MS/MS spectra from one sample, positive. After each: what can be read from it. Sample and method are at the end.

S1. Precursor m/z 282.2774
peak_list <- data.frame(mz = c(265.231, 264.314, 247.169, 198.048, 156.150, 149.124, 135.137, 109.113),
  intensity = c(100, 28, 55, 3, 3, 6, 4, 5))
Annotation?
Best ion formula, uncertain: C18H36NO+. This scan alone may not settle the call. Much of the strong signal is not assigned to this ion. RT 58.4 min.

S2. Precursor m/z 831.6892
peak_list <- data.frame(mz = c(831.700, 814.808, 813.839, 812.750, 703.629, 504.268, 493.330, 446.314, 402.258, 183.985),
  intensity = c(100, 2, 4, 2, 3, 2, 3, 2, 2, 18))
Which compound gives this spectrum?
Best ion formula, uncertain: C47H96N2O7P+. This scan alone may not settle the call. RT 58.5 min.

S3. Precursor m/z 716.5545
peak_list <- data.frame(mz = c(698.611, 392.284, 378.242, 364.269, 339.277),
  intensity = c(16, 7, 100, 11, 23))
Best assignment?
Ion formula C40H79NO7P+; adduct and structure open. This scan alone may not settle the call. RT 58.6 min.

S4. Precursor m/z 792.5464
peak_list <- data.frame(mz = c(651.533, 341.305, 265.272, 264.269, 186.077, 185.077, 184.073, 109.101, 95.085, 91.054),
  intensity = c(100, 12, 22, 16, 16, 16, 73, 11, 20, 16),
  annotation = c("C43H71O4+ (C2H8NO4P lost)", "C21H41O3+", NA, "C18H34N+", NA, NA, "C5H15NO4P+", "C8H13+", "C7H11+", "C7H7+"))
Best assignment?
Ion formula C45H79NO8P+; adduct and structure open. This scan alone may not settle the call. (p = 0.93). RT 58.6 min.

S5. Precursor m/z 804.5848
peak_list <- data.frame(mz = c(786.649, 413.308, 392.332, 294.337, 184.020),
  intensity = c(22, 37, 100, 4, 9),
  annotation = c(NA, "C30H39N+•", "C28H42N+", NA, NA))
What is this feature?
Best ion formula, uncertain: C47H83NO7P+. (p = 0.72). RT 58.6 min.

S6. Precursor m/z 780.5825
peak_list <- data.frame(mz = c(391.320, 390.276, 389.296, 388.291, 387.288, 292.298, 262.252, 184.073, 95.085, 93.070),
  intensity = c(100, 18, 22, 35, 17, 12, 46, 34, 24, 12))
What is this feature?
Low-mass fragments fit 95.085 C7H11+, 93.070 C7H9+. Formula: undetermined. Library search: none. RT 58.6 min.

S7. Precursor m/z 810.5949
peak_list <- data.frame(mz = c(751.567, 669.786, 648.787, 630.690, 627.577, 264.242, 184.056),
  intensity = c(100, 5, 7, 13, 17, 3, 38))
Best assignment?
Best ion formula, uncertain: C46H85NO8P+. This scan alone may not settle the call. RT 58.6 min.

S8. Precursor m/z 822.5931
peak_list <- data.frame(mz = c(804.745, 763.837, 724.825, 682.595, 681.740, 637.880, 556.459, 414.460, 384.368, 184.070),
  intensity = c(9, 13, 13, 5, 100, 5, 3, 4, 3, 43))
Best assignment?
Best ion formula, uncertain: C47H85NO8P+. This scan alone may not settle the call. RT 58.7 min.

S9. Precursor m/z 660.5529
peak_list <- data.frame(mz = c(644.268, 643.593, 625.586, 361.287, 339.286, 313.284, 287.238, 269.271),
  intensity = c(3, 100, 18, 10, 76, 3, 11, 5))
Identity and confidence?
Ion formula C41H74NO5+; adduct and structure open. This scan alone may not settle the call. Much of the strong signal is not assigned to this ion. RT 58.8 min.

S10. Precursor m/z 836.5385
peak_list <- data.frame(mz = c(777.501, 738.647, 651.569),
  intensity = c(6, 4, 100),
  annotation = c(NA, NA, "C44H75O3+ (C2H4NO7P lost)"))
Best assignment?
Ion formula C46H79NO10P+; adduct and structure open. This scan alone may not settle the call. (p = 0.98). RT 58.8 min.

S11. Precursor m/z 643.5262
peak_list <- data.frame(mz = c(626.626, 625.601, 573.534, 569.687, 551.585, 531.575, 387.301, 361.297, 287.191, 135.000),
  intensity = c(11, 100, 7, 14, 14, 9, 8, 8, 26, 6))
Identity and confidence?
Ion formula C41H71O5+; adduct and structure open. This scan alone may not settle the call. Much of the strong signal is not assigned to this ion. RT 58.9 min.

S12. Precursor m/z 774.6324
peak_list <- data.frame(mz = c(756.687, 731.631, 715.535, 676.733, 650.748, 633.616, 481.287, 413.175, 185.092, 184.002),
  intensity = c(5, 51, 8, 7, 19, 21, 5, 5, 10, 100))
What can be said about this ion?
Best ion formula, uncertain: C44H89NO7P+. RT 59.0 min.

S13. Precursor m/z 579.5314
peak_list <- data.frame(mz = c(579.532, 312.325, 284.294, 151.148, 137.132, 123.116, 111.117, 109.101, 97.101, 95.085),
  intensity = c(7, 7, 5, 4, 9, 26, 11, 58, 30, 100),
  annotation = c("precursor", NA, NA, NA, "C10H17+", "C9H15+", "C8H15+", "C8H13+", "C7H13+", "C7H11+"))
Best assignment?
Best ion formula, uncertain: C37H71O4+. RT 59.0 min.

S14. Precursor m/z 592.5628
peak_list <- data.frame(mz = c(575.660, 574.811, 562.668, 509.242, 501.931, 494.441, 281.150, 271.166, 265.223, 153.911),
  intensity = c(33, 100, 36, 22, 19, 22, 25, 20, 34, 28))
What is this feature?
Ion formula C38H74NO3+; adduct and structure open. This scan alone may not settle the call. Much of the strong signal is not assigned to this ion. RT 59.1 min.

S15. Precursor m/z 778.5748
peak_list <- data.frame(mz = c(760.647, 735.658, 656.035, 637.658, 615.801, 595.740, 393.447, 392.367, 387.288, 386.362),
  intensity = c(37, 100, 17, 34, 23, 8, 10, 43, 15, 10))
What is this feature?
Best ion formula, uncertain: C45H81NO7P+. This scan alone may not settle the call. Much of the strong signal is not assigned to this ion. RT 59.1 min.

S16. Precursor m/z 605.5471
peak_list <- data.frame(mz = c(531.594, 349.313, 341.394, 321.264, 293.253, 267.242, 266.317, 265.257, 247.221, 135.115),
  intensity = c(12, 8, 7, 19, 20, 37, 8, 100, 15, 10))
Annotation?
Best ion formula, uncertain: C39H73O4+. RT 59.3 min.

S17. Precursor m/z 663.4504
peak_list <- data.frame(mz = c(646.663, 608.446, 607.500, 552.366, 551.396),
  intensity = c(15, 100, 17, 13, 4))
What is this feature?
Ion formula C42H64O4P+; adduct and structure open. This scan alone may not settle the call. Much of the strong signal is not assigned to this ion. RT 59.3 min.

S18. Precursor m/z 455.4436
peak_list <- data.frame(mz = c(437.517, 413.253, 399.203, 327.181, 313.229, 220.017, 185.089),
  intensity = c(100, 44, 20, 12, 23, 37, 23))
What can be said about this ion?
Best ion formula, uncertain: C29H59O3+. This scan alone may not settle the call. RT 59.3 min.

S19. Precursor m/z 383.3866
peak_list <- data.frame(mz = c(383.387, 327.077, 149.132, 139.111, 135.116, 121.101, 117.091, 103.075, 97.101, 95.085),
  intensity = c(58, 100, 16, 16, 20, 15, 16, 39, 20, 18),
  annotation = c("precursor", NA, "C11H17+", "C9H15O+", "C10H15+", "C9H13+", "C6H13O2+", "C5H11O2+", "C7H13+", "C7H11+"))
Identity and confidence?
C25H51O2+; most likely C25H50O2 as [M+H]+. No structure assigned. (p = 0.87). RT 59.3 min.
Possible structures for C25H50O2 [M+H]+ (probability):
Methyl tetracosanoate, CCCCCCCCCCCCCCCCCCCCCCCC(=O)OC (0.38)
none of these (0.62)

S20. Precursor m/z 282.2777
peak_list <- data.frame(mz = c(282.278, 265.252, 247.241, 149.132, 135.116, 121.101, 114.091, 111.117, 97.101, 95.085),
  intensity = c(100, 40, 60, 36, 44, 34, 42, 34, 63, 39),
  annotation = c("precursor", "C18H33O+ (NH3 lost)", "C18H31+ (H2O + NH3 lost)", "C11H17+ (C7H19NO lost)", "C10H15+ (C8H21NO lost)", "C9H13+ (C9H23NO lost)", "C6H12NO+ (C12H24 lost)", "C8H15+ (C10H21NO lost)", "C7H13+ (C11H23NO lost)", "C7H11+ (C11H25NO lost)"))
Which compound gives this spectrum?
Tentatively the lipid FA 18:1 amide (C18H35NO, [M+H]+). (p = 0.53). RT 59.5 min.

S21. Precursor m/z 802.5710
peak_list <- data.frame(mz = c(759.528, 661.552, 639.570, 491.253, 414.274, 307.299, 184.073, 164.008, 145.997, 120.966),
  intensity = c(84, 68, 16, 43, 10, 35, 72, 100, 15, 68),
  annotation = c("C43H77NaO7P+ (C2H5N lost)", NA, NA, "C25H41NaO6P+", NA, "C21H39O+", NA, "C2H8NNaO4P+", "C2H6NNaO3P+", NA))
What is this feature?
Best ion formula, uncertain: C45H82NNaO7P+. Likely class: Glycerophospholipids. (p = 0.88). RT 59.5 min.

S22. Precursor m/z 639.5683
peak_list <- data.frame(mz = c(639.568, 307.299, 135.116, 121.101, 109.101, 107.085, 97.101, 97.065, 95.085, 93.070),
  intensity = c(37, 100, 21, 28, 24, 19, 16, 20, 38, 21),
  annotation = c("precursor", "C21H39O+", "C10H15+", "C9H13+", "C8H13+", "C8H11+", "C7H13+", "C6H9O+", "C7H11+", "C7H9+"))
Annotation?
Best ion formula, uncertain: C43H75O3+. RT 59.5 min.

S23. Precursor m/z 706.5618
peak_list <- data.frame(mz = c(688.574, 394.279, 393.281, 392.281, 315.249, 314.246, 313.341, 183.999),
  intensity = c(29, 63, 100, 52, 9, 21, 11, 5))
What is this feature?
Best ion formula, uncertain: C39H79NO7P+. The selected precursor is its M+2 isotope peak. RT 59.6 min.

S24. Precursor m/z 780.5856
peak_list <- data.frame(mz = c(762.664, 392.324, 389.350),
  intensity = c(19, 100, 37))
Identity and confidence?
Ion formula C45H83NO7P+; adduct and structure open. This scan alone may not settle the call. RT 59.7 min.

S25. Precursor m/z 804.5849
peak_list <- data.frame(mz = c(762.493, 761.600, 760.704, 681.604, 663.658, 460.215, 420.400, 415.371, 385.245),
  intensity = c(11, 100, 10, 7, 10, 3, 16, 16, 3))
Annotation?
Best ion formula, uncertain: C47H83NO7P+. This scan alone may not settle the call. Much of the strong signal is not assigned to this ion. RT 59.7 min.

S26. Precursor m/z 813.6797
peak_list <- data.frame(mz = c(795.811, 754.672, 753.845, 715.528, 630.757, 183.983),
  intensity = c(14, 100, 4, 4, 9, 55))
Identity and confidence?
C47H94N2O6P+; most likely C47H93N2O6P as [M+H]+. No structure assigned. This scan alone may not settle the call. (p = 0.71). RT 59.8 min.

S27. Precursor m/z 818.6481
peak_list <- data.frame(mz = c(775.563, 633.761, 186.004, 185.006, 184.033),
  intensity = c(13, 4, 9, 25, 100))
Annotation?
Best ion formula, uncertain: C47H89NNaO8+. This ion alone may not settle the call. RT 59.8 min.

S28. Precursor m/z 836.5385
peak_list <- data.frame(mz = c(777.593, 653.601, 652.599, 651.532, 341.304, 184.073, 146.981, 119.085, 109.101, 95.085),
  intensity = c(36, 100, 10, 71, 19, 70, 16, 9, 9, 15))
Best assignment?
Ion formula C46H79NO10P+; adduct and structure open. RT 59.8 min.

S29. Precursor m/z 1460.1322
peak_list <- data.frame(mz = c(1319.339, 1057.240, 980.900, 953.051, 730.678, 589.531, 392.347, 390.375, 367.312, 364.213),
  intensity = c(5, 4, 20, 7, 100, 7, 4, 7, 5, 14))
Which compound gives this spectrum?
Best ion formula, uncertain: C82H161N2O14P2+. This ion alone may not settle the call. Much of the strong signal is not assigned to this ion. RT 59.9 min.

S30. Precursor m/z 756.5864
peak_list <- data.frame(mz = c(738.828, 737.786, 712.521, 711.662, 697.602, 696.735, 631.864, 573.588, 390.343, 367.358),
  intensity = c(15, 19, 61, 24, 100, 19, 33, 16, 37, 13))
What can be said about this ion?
Best ion formula, uncertain: C43H83NO7P+. This scan alone may not settle the call. RT 59.9 min.

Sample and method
Organism: Mus musculus
Mass spectrometer: LTQ Orbitrap Velos
Preparation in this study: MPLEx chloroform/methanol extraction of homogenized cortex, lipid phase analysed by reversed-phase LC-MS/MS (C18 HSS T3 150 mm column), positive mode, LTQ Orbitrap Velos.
Treatment: mock (PBS)
Material: brain cortex
Method: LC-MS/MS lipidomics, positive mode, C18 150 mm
Strain: C57BL/6J
Extract: MPLEx chloroform/methanol, lipid phase
Time: 2 days
Dataset: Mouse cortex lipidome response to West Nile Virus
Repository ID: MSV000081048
